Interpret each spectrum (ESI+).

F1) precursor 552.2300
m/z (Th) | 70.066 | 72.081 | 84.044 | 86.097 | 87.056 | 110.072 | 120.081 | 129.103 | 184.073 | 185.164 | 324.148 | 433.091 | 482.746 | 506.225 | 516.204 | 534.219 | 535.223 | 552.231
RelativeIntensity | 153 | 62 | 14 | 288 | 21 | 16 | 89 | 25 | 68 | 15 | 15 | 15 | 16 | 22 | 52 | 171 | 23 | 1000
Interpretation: Neutral losses: H2O to 534.219. Fragments with one fitting formula: 120.081 C8H10N+, 110.072 C5H8N3+, 87.056 C3H7N2O+, 86.097 C5H12N+, 72.081 C4H10N+, 70.066 C4H8N+. Formula candidates: C24H34N5O10+, score 0.47. Observed at 233 s.

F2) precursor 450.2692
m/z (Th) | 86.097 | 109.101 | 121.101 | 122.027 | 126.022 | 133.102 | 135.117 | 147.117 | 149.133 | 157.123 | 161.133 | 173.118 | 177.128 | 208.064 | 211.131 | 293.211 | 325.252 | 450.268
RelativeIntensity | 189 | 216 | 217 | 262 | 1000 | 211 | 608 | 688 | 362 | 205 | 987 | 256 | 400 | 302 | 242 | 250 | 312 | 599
annotation | C5H12N+ | C8H13+ | C9H13+ | C3H8NO2S+ | C2H8NO3S+ | C10H13+ | C10H15+ | C11H15+ | C11H17+ | C9H17O2+ | C12H17+ | C9H17O3+ | C12H17O+ | C7H14NO4S+ | - | C18H29O3+ (loss of C7H11NOS) | C23H33O+ (loss of C2H7NO3S) | C25H40NO4S+ (precursor)
Interpretation: Tentatively CC(CC(=O)NCCS(=O)(=O)O)C1CCC2C3C(O)CC4CC(O)CCC4(C)C3CCC12C or a related isomer (C25H43NO6S, [M+H-2H2O]+). Likely class: Steroids and steroid derivatives. Observed at 234 s.

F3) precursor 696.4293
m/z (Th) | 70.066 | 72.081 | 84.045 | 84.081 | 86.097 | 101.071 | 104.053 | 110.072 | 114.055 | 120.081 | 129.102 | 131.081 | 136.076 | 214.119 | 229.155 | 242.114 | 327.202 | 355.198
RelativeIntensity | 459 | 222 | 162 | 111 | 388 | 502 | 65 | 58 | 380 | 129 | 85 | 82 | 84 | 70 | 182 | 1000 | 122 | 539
annotation | C4H8N+ | C4H10N+ | C4H6NO+ | C5H10N+ | C5H12N+ | C4H9N2O+ | - | C5H8N3+ | C5H8NO2+ | C8H10N+ | - | C5H11N2O2+ | C8H10NO+ | C9H16N3O3+ | C11H21N2O3+ | C10H16N3O4+ | - | C16H27N4O5+
Interpretation: Ion formula probably C33H58N7O9+. Observed at 234 s.

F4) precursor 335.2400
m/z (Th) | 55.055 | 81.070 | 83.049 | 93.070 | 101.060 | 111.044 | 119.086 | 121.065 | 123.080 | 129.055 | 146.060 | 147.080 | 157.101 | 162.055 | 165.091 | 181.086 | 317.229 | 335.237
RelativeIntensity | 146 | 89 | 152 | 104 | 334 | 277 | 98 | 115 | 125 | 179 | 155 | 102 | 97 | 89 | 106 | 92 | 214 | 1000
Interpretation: Fragments with one fitting formula: 129.055 C6H9O3+, 123.080 C8H11O+, 121.065 C8H9O+, 119.086 C9H11+, 111.044 C6H7O2+, 101.060 C5H9O2+, 93.070 C7H9+, 83.049 C5H7O+, 81.070 C6H9+, 55.055 C4H7+. Observed at 234 s.

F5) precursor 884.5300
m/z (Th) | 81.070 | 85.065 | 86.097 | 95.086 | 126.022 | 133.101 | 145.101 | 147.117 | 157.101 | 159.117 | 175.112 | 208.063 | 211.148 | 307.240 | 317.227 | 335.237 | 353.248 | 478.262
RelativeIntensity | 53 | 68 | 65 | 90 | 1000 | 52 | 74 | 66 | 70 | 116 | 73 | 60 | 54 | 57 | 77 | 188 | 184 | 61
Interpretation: Fragments with one fitting formula: 159.117 C12H15+, 157.101 C12H13+, 147.117 C11H15+, 145.101 C11H13+, 133.101 C10H13+, 95.086 C7H11+, 86.097 C5H12N+, 85.065 C5H9O+, 81.070 C6H9+. Observed at 234 s.

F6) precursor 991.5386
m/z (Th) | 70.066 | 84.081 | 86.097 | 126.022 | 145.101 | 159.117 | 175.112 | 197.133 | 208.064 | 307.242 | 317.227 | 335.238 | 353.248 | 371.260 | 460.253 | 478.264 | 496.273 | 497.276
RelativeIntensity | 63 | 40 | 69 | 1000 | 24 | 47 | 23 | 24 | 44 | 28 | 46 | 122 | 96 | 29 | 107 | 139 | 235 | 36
annotation | C4H8N+ | - | C5H12N+ | C2H8NO3S+ | - | C12H15+ | - | - | C7H14NO4S+ | - | - | - | - | - | C26H38NO4S+ | - | C26H42NO6S+ | -
Interpretation: Ion formula probably C52H83N2O12S2+. Observed at 235 s.

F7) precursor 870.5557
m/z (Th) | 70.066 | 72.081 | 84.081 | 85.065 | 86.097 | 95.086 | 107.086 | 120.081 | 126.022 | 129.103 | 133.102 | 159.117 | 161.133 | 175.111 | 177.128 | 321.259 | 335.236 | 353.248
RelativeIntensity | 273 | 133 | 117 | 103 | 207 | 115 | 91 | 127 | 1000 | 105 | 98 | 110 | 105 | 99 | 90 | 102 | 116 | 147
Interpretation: Fragments with one fitting formula: 161.133 C12H17+, 159.117 C12H15+, 133.102 C10H13+, 120.081 C8H10N+, 107.086 C8H11+, 95.086 C7H11+, 86.097 C5H12N+, 85.065 C5H9O+, 84.081 C5H10N+, 72.081 C4H10N+, 70.066 C4H8N+. Observed at 235 s.

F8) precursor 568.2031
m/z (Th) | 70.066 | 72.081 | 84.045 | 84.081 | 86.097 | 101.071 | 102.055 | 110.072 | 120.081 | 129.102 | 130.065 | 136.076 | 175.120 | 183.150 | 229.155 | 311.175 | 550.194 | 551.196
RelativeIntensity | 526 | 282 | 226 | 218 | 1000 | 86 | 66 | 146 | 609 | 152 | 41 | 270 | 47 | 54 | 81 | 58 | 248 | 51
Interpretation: Neutral losses: H2O to 550.194. Fragments with one fitting formula: 136.076 C8H10NO+, 120.081 C8H10N+, 110.072 C5H8N3+, 102.055 C4H8NO2+, 101.071 C4H9N2O+, 86.097 C5H12N+, 84.081 C5H10N+, 84.045 C4H6NO+, 72.081 C4H10N+, 70.066 C4H8N+. Observed at 237 s.

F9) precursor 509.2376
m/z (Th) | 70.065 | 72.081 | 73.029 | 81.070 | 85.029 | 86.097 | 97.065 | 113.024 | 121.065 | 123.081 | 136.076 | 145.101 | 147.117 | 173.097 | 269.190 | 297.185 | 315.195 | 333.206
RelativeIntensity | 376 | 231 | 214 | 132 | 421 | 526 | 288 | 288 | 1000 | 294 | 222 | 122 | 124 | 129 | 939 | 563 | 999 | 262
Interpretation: Neutral losses: C6H8O6 to 333.206. Fragments with one fitting formula: 147.117 C11H15+, 145.101 C11H13+, 136.076 C8H10NO+, 123.081 C8H11O+, 121.065 C8H9O+, 113.024 C5H5O3+, 97.065 C6H9O+, 86.097 C5H12N+, 85.029 C4H5O2+, 81.070 C6H9+, 73.029 C3H5O2+, 72.081 C4H10N+, 70.065 C4H8N+. Observed at 237 s.

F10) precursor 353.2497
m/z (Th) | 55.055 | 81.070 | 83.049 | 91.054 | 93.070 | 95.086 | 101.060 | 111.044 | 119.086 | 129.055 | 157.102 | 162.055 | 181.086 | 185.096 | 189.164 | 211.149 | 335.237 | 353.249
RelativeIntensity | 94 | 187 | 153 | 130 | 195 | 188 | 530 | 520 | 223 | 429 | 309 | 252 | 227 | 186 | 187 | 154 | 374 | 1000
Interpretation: Fragments with one fitting formula: 157.102 C12H13+, 129.055 C6H9O3+, 119.086 C9H11+, 111.044 C6H7O2+, 101.060 C5H9O2+, 95.086 C7H11+, 93.070 C7H9+, 91.054 C7H7+, 83.049 C5H7O+, 81.070 C6H9+, 55.055 C4H7+. Observed at 237 s.

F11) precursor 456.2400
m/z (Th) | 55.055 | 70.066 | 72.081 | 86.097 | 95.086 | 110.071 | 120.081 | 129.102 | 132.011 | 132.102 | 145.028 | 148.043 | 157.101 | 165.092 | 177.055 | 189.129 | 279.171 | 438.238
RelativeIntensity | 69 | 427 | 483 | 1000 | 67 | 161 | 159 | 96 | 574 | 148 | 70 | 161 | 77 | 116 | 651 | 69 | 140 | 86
annotation | C4H7+ | C4H8N+ | C4H10N+ | C5H12N+ | C7H11+ | - | C8H10N+ | - | C4H6NO2S+ | C6H14NO2+ | C9H5O2+ | C5H10NO2S+ | C12H13+ | C10H13O2+ | C10H9O3+ | - | - | -
Interpretation: Ion formula probably C21H39NNaO6S+. This ion alone may not settle the call. Observed at 239 s.

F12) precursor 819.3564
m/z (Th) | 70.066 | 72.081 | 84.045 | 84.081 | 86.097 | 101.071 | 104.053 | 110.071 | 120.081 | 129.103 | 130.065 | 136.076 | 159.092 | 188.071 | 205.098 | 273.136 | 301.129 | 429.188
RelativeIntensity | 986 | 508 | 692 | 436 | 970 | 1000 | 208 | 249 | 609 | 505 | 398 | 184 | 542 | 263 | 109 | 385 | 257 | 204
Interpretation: Fragments with one fitting formula: 159.092 C10H11N2+, 136.076 C8H10NO+, 130.065 C9H8N+, 120.081 C8H10N+, 110.071 C5H8N3+, 101.071 C4H9N2O+, 86.097 C5H12N+, 84.081 C5H10N+, 84.045 C4H6NO+, 72.081 C4H10N+, 70.066 C4H8N+. Observed at 239 s.

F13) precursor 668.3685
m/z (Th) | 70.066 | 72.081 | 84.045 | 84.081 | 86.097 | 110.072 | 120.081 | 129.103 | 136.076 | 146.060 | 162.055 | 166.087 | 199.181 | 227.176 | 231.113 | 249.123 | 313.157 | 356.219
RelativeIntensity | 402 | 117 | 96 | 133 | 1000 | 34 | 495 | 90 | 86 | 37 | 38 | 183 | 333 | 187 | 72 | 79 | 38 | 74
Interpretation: Fragments with one fitting formula: 166.087 C9H12NO2+, 136.076 C8H10NO+, 120.081 C8H10N+, 86.097 C5H12N+, 84.081 C5H10N+, 84.045 C4H6NO+, 72.081 C4H10N+, 70.066 C4H8N+. Observed at 239 s.

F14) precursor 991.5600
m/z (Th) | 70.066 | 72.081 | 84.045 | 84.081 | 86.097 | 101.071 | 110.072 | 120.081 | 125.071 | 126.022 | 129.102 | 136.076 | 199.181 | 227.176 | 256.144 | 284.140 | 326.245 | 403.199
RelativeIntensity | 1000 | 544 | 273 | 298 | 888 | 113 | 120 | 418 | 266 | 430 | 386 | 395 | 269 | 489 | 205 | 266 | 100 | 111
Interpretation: Fragments with one fitting formula: 136.076 C8H10NO+, 125.071 C6H9N2O+, 120.081 C8H10N+, 110.072 C5H8N3+, 101.071 C4H9N2O+, 86.097 C5H12N+, 84.081 C5H10N+, 84.045 C4H6NO+, 72.081 C4H10N+, 70.066 C4H8N+. Observed at 240 s.

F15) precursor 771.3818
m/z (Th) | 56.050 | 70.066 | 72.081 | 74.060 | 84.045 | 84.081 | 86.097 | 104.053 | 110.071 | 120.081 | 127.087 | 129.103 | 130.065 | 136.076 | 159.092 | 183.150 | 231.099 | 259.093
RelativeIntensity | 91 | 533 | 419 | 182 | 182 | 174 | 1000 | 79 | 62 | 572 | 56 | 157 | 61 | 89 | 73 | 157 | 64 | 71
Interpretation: Fragments with one fitting formula: 159.092 C10H11N2+, 136.076 C8H10NO+, 130.065 C9H8N+, 127.087 C6H11N2O+, 120.081 C8H10N+, 110.071 C5H8N3+, 86.097 C5H12N+, 84.081 C5H10N+, 84.045 C4H6NO+, 74.060 C3H8NO+, 72.081 C4H10N+, 70.066 C4H8N+, 56.050 C3H6N+. Observed at 241 s.

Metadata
Organism: Mus musculus
Instrument: Q Exactive
Study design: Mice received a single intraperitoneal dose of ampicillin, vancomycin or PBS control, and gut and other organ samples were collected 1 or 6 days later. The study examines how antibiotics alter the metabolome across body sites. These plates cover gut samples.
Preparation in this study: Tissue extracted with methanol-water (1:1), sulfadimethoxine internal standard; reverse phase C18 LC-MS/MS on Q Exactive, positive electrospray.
Extract: methanol-water (1:1)
Method: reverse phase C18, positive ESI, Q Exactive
Material: jejunum
Title: ABX 3D Mouse Plates 1-16
